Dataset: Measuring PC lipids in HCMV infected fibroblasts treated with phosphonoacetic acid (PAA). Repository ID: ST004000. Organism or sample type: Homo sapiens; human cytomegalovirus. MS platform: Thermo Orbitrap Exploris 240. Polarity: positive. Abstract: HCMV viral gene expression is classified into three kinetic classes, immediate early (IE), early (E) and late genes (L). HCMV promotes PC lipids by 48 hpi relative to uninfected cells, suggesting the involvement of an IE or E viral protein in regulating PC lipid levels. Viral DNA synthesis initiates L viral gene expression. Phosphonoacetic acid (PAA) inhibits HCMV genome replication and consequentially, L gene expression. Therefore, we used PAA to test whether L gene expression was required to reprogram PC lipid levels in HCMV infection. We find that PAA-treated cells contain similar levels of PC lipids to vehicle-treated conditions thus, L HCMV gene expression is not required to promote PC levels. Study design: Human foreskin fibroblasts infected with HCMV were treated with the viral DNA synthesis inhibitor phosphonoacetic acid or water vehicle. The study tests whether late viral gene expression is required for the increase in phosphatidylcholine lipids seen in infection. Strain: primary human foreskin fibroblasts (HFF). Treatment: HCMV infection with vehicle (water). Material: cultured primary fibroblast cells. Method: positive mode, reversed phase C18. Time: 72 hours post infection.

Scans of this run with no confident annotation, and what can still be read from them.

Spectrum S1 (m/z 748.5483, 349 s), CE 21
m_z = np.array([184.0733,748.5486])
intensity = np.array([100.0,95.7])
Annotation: Likely the lipid PS O-34:1 (C40H78NO9P, [M+H]+). This scan alone may not settle the call.
Annotated peaks: 748.5486: precursor; 184.0733: C5H15NO4P+

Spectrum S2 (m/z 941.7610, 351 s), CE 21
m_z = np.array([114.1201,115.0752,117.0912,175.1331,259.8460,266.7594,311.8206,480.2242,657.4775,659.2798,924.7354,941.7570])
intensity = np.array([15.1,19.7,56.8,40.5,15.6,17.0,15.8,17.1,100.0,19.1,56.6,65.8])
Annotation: Precursor loses NH3 to 924.7354. Formula: undetermined. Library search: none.

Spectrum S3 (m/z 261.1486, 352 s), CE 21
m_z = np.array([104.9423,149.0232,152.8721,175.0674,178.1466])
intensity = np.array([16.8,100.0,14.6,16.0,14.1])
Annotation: Best ion formula, uncertain: C16H21O3+.
Chance of each structure for C16H22O4 [M+H-H2O]+: Dibutyl phthalate, CCCCOC(=O)c1ccccc1C(=O)OCCCC 0.30; other 0.70
Annotated peaks: 149.0232: C8H5O3+

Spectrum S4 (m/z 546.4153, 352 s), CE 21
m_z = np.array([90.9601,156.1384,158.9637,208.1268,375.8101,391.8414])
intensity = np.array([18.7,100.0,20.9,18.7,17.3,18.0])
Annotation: Candidate ion formulas, none certain: C33H56NO5+ (32% of fragment height). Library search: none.

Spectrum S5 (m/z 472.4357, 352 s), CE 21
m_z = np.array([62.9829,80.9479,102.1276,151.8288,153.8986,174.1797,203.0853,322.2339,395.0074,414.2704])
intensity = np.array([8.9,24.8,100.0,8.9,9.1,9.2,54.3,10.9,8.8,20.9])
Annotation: Candidate ion formulas, none certain: C28H58NO4+ (38% of fragment height). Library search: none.

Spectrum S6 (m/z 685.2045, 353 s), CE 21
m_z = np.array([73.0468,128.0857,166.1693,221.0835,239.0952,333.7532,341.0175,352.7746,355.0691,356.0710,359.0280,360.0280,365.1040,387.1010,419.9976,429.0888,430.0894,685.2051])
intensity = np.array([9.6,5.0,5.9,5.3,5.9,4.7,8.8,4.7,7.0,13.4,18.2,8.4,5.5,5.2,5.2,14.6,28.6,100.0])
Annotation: Reads as siloxane background ion.

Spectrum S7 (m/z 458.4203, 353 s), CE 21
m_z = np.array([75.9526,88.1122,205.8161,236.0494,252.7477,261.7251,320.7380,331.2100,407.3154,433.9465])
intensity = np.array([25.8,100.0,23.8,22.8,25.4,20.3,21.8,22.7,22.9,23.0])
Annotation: Best ion formula, uncertain: C27H56NO4+. Some main peaks are unassigned, so the spectrum may be mixed.

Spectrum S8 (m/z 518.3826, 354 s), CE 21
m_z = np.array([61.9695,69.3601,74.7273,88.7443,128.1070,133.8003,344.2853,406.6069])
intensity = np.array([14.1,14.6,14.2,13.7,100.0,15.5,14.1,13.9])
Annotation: Best ion formula, uncertain: C31H52NO5+. This scan alone may not settle the call. Some main peaks are unassigned, so the spectrum may be mixed.

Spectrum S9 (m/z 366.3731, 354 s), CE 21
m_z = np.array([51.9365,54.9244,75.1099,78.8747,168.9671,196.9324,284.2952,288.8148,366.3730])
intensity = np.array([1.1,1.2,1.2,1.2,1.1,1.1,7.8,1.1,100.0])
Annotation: Best ion formula, uncertain: C24H48NO+.

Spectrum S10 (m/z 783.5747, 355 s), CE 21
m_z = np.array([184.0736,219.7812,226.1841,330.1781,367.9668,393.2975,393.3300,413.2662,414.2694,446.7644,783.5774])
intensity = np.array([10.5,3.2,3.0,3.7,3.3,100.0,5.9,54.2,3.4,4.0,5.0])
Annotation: Likely formula C46H80O8 ([M+Na]+, ion C46H80NaO8+).
Annotated peaks: 783.5774: precursor; 413.2662: C24H38NaO4+; 393.2975: C22H42NaO4+; 184.0736: C9H12O4+•

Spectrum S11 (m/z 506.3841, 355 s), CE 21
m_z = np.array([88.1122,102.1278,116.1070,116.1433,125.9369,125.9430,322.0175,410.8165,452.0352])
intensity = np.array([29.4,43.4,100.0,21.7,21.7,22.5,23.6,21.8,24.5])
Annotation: Best ion formula, uncertain: C30H52NO5+. This scan alone may not settle the call.
Annotated peaks: 116.1433: C7H18N+; 116.1070: C6H14NO+; 102.1278: C6H16N+; 88.1122: C5H14N+

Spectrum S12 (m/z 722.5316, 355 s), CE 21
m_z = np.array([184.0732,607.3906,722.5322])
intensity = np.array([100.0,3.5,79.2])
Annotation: Likely the lipid PS O-32:0 (C38H76NO9P, [M+H]+). This scan alone may not settle the call.
Annotated peaks: 722.5322: precursor; 184.0732: C5H15NO4P+

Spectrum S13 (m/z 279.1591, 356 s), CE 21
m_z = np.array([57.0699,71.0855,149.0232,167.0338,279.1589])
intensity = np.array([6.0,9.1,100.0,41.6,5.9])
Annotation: Tentatively MEHP, CCCCC(CC)COC(=O)c1ccccc1C(=O)O (C16H22O4, [M+H]+). Likely class: Benzene and substituted derivatives.
Chance of each structure for C16H22O4 [M+H]+: MEHP, CCCCC(CC)COC(=O)c1ccccc1C(=O)O 0.67; Octyl hydrogen phthalate, CCCCCCCCOC(=O)c1ccccc1C(=O)O 0.04; other 0.29
Annotated peaks: 279.1589: precursor; 167.0338: C8H7O4+; 149.0232: C8H5O3+; 71.0855: C5H11+; 57.0699: C4H9+

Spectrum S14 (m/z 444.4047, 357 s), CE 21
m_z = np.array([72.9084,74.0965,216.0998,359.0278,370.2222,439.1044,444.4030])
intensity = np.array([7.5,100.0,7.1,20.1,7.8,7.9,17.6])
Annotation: Reads as siloxane background ion. This scan alone may not settle the call.

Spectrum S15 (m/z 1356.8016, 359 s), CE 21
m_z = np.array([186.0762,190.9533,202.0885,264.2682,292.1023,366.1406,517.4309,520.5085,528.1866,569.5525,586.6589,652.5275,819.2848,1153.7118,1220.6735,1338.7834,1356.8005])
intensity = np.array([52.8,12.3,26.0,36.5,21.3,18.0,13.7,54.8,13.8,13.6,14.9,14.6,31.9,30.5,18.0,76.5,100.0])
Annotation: Best ion formula, uncertain: C65H118N3O26+. This scan alone may not settle the call.

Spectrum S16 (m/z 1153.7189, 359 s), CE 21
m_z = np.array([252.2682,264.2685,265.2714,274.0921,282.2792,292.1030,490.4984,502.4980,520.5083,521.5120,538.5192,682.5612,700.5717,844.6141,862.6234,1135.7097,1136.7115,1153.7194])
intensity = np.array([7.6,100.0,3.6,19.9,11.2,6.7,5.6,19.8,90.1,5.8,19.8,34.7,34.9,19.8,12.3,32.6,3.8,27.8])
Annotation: [M+H]+ of C57H104N2O21; a weak lead is GM3 d18:1/16:0, CCCCCCCCCCCCCC=CC(O)C(COC1OC(CO)C(OC2OC(CO)C(O)C(OC3(C(=O)O)CC(O)C(NC(C)=O)C(C(O)C(O)CO)O3)C2O)C(O)C1O)NC(=O)CCCCCCCCCCCCCCC or something close to it. Likely class: Sphingolipids.
Chance of each structure for C57H104N2O21 [M+H]+: GM3 d18:1/16:0, CCCCCCCCCCCCCC=CC(O)C(COC1OC(CO)C(OC2OC(CO)C(O)C(OC3(C(=O)O)CC(O)C(NC(C)=O)C(C(O)C(O)CO)O3)C2O)C(O)C1O)NC(=O)CCCCCCCCCCCCCCC 0.57; other 0.43
Annotated peaks: 1153.7194: precursor; 1135.7097: C57H103N2O20+; 862.6234: C46H88NO13+; 844.6141: C46H86NO12+; 700.5717: C40H78NO8+; 682.5612: C40H76NO7+; 502.4980: C34H64NO+; 490.4984: C33H64NO+; 292.1030: C11H18NO8+; 282.2792: C18H36NO+; 274.0921: C11H16NO7+; 264.2685: C18H34N+; 252.2682: C17H34N+

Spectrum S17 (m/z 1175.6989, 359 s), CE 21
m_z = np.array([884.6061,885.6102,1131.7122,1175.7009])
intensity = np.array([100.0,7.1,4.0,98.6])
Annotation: [M+Na]+ of C57H104N2O21; a weak lead is CCCCCCCCCCC=CC(O)C(COC1OC(CO)C(OC2OC(CO)C(O)C(OC3(C(=O)O)CC(O)C(NC(C)=O)C(C(O)C(O)CO)O3)C2O)C(O)C1O)NC(=O)CCCCCCCCCCCCCCCCCC or something close to it.
Chance of each structure for C57H104N2O21 [M+Na]+: GM3 d18:1/16:0, CCCCCCCCCCCCCC=CC(O)C(COC1OC(CO)C(OC2OC(CO)C(O)C(OC3(C(=O)O)CC(O)C(NC(C)=O)C(C(O)C(O)CO)O3)C2O)C(O)C1O)NC(=O)CCCCCCCCCCCCCCC 0.30; CCCCCCCCCCCC=CC(O)C(COC1OC(CO)C(OC2OC(CO)C(O)C(OC3(C(=O)O)CC(O)C(NC(C)=O)C(C(O)C(O)CO)O3)C2O)C(O)C1O)NC(=O)CCCCCCCCCCCCCCCCC 0.06; GM3 d20:1/14:0, CCCCCCCCCCCCCCCC=CC(O)C(COC1OC(CO)C(OC2OC(CO)C(O)C(OC3(C(=O)O)CC(O)C(NC(C)=O)C(C(O)C(O)CO)O3)C2O)C(O)C1O)NC(=O)CCCCCCCCCCCCC 0.06; CCCCCCCCCCC=CC(O)C(COC1OC(CO)C(OC2OC(CO)C(O)C(OC3(C(=O)O)CC(O)C(NC(C)=O)C(C(O)C(O)CO)O3)C2O)C(O)C1O)NC(=O)CCCCCCCCCCCCCCCCCC 0.04; CCCCCCCCCCCCC=CC(O)C(COC1OC(CO)C(OC2OC(CO)C(O)C(OC3(C(=O)O)CC(O)C(NC(C)=O)C(C(O)C(O)CO)O3)C2O)C(O)C1O)NC(=O)CCCCCCCCCCCCCCCC 0.03; other 0.51
Annotated peaks: 1175.7009: precursor; 1131.7122: C56H104N2NaO19+; 884.6061: C46H87NNaO13+

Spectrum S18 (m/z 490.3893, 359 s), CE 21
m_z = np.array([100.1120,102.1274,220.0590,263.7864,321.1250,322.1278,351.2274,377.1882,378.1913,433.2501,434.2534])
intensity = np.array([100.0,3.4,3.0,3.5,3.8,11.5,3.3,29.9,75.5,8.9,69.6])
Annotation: Best ion formula, uncertain: C30H52NO4+. This scan alone may not settle the call.

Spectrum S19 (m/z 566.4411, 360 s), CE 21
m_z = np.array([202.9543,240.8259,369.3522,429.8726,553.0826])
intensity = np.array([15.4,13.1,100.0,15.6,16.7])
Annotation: Best ion formula, uncertain: C33H60NO6+. Likely class: Steroids and steroid derivatives.
Chance of each structure for C33H56O6 [M+NH4]+: cholesteryl galactoside, CC(C)CCCC(C)C1CCC2C3CC=C4CC(OC5OC(CO)C(O)C(O)C5O)CCC4(C)C3CCC12C 0.14; other 0.86
Annotated peaks: 369.3522: C27H45+

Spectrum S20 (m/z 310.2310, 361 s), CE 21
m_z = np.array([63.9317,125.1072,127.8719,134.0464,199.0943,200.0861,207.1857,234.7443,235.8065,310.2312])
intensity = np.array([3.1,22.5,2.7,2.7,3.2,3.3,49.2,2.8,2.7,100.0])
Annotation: Tentatively N,N'-dicyclohexylthiomorpholine-4-carboximidamide, C1CCC(N=C(NC2CCCCC2)N2CCSCC2)CC1 (C17H31N3S, [M+H]+). This scan alone may not settle the call.
Chance of each structure for C17H31N3S [M+H]+: N,N'-dicyclohexylthiomorpholine-4-carboximidamide, C1CCC(N=C(NC2CCCCC2)N2CCSCC2)CC1 0.52; other 0.48
Annotated peaks: 310.2312: precursor; 207.1857: C13H23N2+; 125.1072: C7H13N2+

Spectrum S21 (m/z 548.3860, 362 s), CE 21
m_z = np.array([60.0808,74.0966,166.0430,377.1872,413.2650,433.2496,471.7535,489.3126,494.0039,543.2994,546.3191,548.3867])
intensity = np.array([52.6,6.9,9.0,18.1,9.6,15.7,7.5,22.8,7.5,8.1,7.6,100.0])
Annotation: Precursor loses C3H9N to 489.3126. Formula: undetermined. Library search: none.

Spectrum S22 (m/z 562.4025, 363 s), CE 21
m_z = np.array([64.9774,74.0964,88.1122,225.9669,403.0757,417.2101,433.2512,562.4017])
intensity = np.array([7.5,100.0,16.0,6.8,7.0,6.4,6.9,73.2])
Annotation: Formula: undetermined. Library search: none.

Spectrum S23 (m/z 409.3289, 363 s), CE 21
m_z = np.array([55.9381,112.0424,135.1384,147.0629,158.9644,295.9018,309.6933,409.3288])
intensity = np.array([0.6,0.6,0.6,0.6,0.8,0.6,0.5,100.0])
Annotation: Composition C23H46NaO4+; not identified further. This ion alone may not settle the call.

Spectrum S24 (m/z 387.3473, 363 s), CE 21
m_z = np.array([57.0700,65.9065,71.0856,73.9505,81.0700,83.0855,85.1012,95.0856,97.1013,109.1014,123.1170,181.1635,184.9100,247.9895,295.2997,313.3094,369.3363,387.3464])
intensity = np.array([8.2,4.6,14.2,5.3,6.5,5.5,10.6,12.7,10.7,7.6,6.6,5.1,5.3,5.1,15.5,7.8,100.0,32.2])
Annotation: A weak lead: MG 20:0, C23H46O4, [M+H]+.
Annotated peaks: 387.3464: precursor; 369.3363: C23H45O3+; 313.3094: C20H41O2+; 295.2997: C20H39O+; 123.1170: C9H15+; 109.1014: C8H13+; 97.1013: C7H13+; 95.0856: C7H11+; 85.1012: C6H13+; 83.0855: C6H11+; 81.0700: C6H9+; 71.0856: C5H11+; 57.0700: C4H9+

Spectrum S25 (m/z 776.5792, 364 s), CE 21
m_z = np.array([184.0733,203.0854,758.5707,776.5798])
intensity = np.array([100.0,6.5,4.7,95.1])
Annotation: Likely the lipid PC 34:1;O (C42H82NO9P, [M+H]+).
Annotated peaks: 776.5798: precursor; 758.5707: C42H81NO8P+; 203.0854: C16H11+; 184.0733: C5H15NO4P+
